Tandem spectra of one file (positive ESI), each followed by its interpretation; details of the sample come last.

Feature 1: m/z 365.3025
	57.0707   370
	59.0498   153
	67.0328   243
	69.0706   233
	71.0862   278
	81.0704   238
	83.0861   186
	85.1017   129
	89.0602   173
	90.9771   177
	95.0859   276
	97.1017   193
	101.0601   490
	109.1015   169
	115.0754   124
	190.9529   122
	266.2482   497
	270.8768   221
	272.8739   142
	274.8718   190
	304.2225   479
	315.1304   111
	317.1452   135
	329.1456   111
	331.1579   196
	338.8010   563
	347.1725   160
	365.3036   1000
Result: Tentative composition C21H42NaO3+. Observed at 35.1 min.

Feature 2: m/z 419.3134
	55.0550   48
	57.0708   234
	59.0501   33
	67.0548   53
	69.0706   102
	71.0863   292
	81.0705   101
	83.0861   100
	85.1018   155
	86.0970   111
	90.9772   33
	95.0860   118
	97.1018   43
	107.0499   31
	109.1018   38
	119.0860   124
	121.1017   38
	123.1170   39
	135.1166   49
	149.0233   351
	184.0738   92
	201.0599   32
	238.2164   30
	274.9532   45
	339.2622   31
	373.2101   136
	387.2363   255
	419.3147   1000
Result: By mass alone: 123.1170 C9H15+, 121.1017 C9H13+, 119.0860 C9H11+, 109.1018 C8H13+, 107.0499 C7H7O+, 97.1018 C7H13+, 95.0860 C7H11+, 86.0970 C5H12N+, 85.1018 C6H13+, 83.0861 C6H11+, 81.0705 C6H9+, 69.0706 C5H9+, 67.0548 C5H7+. Formula: undetermined. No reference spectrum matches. Observed at 35.1 min.

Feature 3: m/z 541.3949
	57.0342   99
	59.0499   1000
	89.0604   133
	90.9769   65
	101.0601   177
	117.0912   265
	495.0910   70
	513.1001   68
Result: [M+H]+ of C27H56O10; best candidate, uncertain: PPG (9), CC(O)COC(C)COC(C)COC(C)COC(C)COC(C)COC(C)COC(C)COC(C)CO. Likely class: Organooxygen compounds. Observed at 35.1 min.
Possible structures for C27H56O10 [M+H]+ (probability): 0.62 PPG (9), CC(O)COC(C)COC(C)COC(C)COC(C)COC(C)COC(C)COC(C)COC(C)CO; 0.38 something else
Peak formulas, by exact mass: 57.0342 = C3H5O+; 59.0499 = C3H7O+; 89.0604 = C4H9O2+; 101.0601 = C5H9O2+; 117.0912 = C6H13O2+

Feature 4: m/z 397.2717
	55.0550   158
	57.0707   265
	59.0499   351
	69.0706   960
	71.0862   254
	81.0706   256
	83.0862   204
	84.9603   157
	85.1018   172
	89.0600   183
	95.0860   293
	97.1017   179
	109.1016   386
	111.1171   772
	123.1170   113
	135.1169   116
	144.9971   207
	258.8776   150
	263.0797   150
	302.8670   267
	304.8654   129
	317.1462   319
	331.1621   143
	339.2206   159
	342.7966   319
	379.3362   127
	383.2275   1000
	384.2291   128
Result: The ion is C21H42KO4+. Likely class: Glycerolipids. Another ion of the same compound would help confirm this. Observed at 35.0 min.
Peak formulas, by exact mass: 55.0550 = C4H7+; 57.0707 = C4H9+; 59.0499 = C3H7O+; 69.0706 = C5H9+; 71.0862 = C5H11+; 81.0706 = C6H9+; 83.0862 = C6H11+; 85.1018 = C6H13+; 95.0860 = C7H11+; 97.1017 = C7H13+; 109.1016 = C8H13+; 111.1171 = C8H15+; 123.1170 = C9H15+; 135.1169 = C10H15+

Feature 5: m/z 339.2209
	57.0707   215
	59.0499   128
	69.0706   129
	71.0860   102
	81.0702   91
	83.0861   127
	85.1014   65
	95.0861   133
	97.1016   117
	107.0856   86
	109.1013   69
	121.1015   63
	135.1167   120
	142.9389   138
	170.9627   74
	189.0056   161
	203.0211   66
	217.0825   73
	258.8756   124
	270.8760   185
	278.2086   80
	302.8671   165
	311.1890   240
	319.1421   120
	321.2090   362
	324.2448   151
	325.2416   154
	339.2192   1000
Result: By mass alone: 135.1167 C10H15+, 121.1015 C9H13+, 109.1013 C8H13+, 107.0856 C8H11+, 97.1016 C7H13+, 95.0861 C7H11+, 85.1014 C6H13+, 83.0861 C6H11+, 81.0702 C6H9+, 71.0860 C5H11+, 69.0706 C5H9+, 59.0499 C3H7O+. Formula: undetermined. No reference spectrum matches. Observed at 35.0 min.

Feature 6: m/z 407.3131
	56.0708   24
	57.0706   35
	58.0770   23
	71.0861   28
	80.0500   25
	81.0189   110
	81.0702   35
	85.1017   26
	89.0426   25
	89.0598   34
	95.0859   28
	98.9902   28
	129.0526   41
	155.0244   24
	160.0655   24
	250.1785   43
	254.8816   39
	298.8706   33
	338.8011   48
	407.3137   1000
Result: Probably MG 20:1, C23H44O4, as [M+Na]+. Another ion of the same compound would help confirm this. Observed at 35.1 min.
Peak formulas, by exact mass: 57.0706 = C4H9+; 71.0861 = C5H11+; 81.0189 = CH5O4+; 81.0702 = C6H9+; 85.1017 = C6H13+; 95.0859 = C7H11+; 129.0526 = C4H10NaO3+; 407.3137 = precursor

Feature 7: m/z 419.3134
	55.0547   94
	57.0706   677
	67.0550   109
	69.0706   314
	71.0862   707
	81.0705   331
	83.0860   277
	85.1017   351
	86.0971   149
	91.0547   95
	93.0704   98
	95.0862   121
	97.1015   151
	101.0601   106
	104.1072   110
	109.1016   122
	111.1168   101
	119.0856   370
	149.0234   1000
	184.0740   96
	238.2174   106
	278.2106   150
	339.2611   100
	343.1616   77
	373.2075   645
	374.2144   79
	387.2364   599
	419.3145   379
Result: By mass alone: 119.0856 C9H11+, 111.1168 C8H15+, 109.1016 C8H13+, 104.1072 C5H14NO+, 101.0601 C5H9O2+, 97.1015 C7H13+, 95.0862 C7H11+, 93.0704 C7H9+, 91.0547 C7H7+, 86.0971 C5H12N+, 85.1017 C6H13+, 83.0860 C6H11+, 81.0705 C6H9+, 71.0862 C5H11+, 69.0706 C5H9+, 67.0550 C5H7+, 57.0706 C4H9+, 55.0547 C4H7+. Formula: undetermined. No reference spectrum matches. Observed at 35.0 min.

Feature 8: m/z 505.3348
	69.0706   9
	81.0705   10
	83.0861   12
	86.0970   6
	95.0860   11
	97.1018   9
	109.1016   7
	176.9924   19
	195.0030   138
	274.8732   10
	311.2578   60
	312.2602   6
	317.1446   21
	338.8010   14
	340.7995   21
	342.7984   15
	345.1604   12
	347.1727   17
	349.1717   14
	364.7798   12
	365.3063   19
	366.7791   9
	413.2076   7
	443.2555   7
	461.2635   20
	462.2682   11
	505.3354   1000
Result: The ion is C24H50NaO9+. Another ion of the same compound would help confirm this. Observed at 35.1 min.

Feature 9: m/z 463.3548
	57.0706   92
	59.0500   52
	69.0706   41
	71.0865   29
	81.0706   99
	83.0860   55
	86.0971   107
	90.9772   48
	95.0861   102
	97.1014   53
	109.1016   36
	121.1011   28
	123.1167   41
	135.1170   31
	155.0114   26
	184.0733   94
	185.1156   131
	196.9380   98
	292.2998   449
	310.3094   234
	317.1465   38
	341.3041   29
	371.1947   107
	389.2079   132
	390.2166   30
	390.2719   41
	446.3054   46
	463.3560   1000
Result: By mass alone: 135.1170 C10H15+, 123.1167 C9H15+, 121.1011 C9H13+, 109.1016 C8H13+, 97.1014 C7H13+, 95.0861 C7H11+, 86.0971 C5H12N+, 83.0860 C6H11+, 81.0706 C6H9+, 69.0706 C5H9+, 57.0706 C4H9+. Formula: undetermined. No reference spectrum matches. Observed at 35.1 min.

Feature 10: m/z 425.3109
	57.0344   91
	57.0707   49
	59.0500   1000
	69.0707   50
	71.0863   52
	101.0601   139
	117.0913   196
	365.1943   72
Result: [M+H]+ of C21H44O8; best candidate, uncertain: PPG (7), CC(O)COC(C)COC(C)COC(C)COC(C)COC(C)COC(C)CO. Likely class: Organooxygen compounds. Observed at 35.0 min.
Possible structures for C21H44O8 [M+H]+ (probability): 0.69 PPG (7), CC(O)COC(C)COC(C)COC(C)COC(C)COC(C)COC(C)CO; 0.31 something else
Peak formulas, by exact mass: 57.0344 = C3H5O+; 57.0707 = C4H9+; 59.0500 = C3H7O+; 69.0707 = C5H9+; 71.0863 = C5H11+; 101.0601 = C5H9O2+; 117.0913 = C6H13O2+

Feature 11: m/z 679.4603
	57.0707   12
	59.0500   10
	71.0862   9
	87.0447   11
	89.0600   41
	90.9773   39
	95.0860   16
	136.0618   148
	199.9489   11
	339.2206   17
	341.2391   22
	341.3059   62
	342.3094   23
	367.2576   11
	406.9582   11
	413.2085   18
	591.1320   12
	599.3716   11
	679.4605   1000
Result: Tentative composition C33H68NaO12+. Another ion of the same compound would help confirm this. Observed at 35.0 min.

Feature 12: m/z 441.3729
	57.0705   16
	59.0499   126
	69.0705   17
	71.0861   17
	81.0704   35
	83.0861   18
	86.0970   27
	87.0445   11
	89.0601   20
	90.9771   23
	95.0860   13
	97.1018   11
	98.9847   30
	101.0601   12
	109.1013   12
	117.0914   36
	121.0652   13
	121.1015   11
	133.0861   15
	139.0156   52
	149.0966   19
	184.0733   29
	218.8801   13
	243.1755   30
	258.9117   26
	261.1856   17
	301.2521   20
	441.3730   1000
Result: By mass alone: 149.0966 C10H13O+, 133.0861 C6H13O3+, 121.1015 C9H13+, 121.0652 C8H9O+, 117.0914 C6H13O2+, 109.1013 C8H13+, 101.0601 C5H9O2+, 97.1018 C7H13+, 95.0860 C7H11+, 89.0601 C4H9O2+, 87.0445 C4H7O2+, 86.0970 C5H12N+, 83.0861 C6H11+, 81.0704 C6H9+, 71.0861 C5H11+, 69.0705 C5H9+, 57.0705 C4H9+. Formula: undetermined. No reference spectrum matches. Observed at 35.1 min.

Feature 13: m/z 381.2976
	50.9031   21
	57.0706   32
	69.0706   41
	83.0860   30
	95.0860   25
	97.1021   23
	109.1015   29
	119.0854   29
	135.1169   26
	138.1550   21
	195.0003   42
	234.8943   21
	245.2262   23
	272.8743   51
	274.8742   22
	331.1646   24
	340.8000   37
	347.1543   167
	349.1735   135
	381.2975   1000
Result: The ion is C21H42NaO4+. This scan alone may not settle the call. Observed at 35.1 min.

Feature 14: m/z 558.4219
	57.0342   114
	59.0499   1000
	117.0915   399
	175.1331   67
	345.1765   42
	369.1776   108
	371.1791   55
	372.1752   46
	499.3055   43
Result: [M+NH4]+ of C27H56O10; best candidate, uncertain: PPG (9), CC(O)COC(C)COC(C)COC(C)COC(C)COC(C)COC(C)COC(C)COC(C)CO. Likely class: Organooxygen compounds. Observed at 35.1 min.
Possible structures for C27H56O10 [M+NH4]+ (probability): 0.56 PPG (9), CC(O)COC(C)COC(C)COC(C)COC(C)COC(C)COC(C)COC(C)COC(C)CO; 0.44 something else
Peak formulas, by exact mass: 57.0342 = C3H5O+; 59.0499 = C3H7O+; 117.0915 = C6H13O2+; 175.1331 = C9H19O3+; 345.1765 = C13H29O10+

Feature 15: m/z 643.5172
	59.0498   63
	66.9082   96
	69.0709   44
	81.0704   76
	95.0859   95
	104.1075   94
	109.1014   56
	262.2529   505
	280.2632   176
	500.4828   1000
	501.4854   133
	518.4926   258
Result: [M+H]+ of C36H71N2O5P; a weak lead is CCCCCCCCCC=CCCC=CC(O)C(COP(=O)(O)CCN)NC(=O)CCCCCCCCCCCCCCC or something close to it. Likely class: Sphingolipids. Observed at 35.1 min.
Possible structures for C36H71N2O5P [M+H]+ (probability): 0.38 CCCCCCCCCC=CCCC=CC(O)C(COP(=O)(O)CCN)NC(=O)CCCCCCCCCCCCCCC; 0.62 something else
Peak formulas, by exact mass: 59.0498 = C3H7O+; 69.0709 = C5H9+; 81.0704 = C6H9+; 95.0859 = C7H11+; 104.1075 = C5H14NO+; 109.1014 = C8H13+; 262.2529 = C18H32N+; 500.4828 = C34H62NO+

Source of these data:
Species: Bathymodiolus azoricus
MS platform: Q Exactive
Preparation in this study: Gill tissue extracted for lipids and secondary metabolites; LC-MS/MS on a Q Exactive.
Sample metadata: material: gill tissue
Data set: Bathymodiolus comp
Tags: metabolomics
